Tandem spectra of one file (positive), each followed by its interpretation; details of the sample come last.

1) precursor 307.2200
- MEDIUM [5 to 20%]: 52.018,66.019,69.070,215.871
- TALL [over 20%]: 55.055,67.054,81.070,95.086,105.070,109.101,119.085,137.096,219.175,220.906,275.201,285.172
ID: Low-mass fragments fit 119.085 C9H11+, 109.101 C8H13+, 105.070 C8H9+, 95.086 C7H11+, 81.070 C6H9+, 69.070 C5H9+, 67.054 C5H7+, 55.055 C4H7+, 52.018 C3H2N+. RT = 7.5 min

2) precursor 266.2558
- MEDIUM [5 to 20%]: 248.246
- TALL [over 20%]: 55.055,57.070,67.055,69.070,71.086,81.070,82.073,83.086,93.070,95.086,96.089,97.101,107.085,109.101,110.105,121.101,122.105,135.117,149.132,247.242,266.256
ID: Low-mass fragments fit 71.086 C5H11+, 57.070 C4H9+, 55.055 C4H7+. RT = 7.4 min

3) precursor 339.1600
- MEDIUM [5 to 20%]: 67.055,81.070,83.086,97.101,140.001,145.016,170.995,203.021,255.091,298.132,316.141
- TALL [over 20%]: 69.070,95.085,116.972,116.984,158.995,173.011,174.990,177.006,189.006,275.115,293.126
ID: Low-mass fragments fit 97.101 C7H13+, 95.085 C7H11+, 83.086 C6H11+, 81.070 C6H9+, 69.070 C5H9+, 67.055 C5H7+. RT = 6.7 min

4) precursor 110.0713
- SHORT [up to 5%]: 81.045 [C4H5N2+],82.041 [C3H4N3+],82.053,86.993,100.024
- MEDIUM [5 to 20%]: 53.039 [C4H5+],55.030 [C2H3N2+],56.050 [C3H6N+],56.965,81.034,105.003
- TALL [over 20%]: 83.061 [C4H7N2+],93.045 [C5H5N2+],110.071 [C5H8N3+ precursor]
ID: C5H8N3+; most likely C5H7N3 as [M+H]+. No structure assigned. Confidence 0.87. RT = 0.3 min.
Structure candidates for C5H7N3 [M+H]+, most likely first: 2-(1H-imidazol-5-yl)ethenamine, NC=Cc1cnc[nH]1: 0.06 | 3,4-diaminopyridine, N=c1cc[nH]cc1N: 0.04 | none of these: 0.90

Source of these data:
Sample origin: Mus musculus
MS platform: Q Exactive
Preparation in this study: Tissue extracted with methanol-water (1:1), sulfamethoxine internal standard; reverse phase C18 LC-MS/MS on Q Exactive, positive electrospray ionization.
Run details: sex: female; material: adrenal gland; extract: methanol-water (1:1); method: C18 reverse phase, positive ESI, Q Exactive
Dataset: ABX 3D Mouse Plates 17-21
